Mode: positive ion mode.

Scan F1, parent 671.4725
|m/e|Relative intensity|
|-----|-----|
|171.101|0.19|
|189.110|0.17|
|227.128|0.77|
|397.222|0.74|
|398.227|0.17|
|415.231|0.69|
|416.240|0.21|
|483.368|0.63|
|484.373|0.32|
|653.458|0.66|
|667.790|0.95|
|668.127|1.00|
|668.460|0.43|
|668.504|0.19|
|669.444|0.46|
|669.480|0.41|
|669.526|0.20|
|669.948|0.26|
The ion is C37H67O10+. A better scan would help confirm this. RT 5.7 min.

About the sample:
Sample origin: Homo sapiens
Acquired on: maXis
Clinical group: healthy
Material: skin
Project: DrugMetabolism
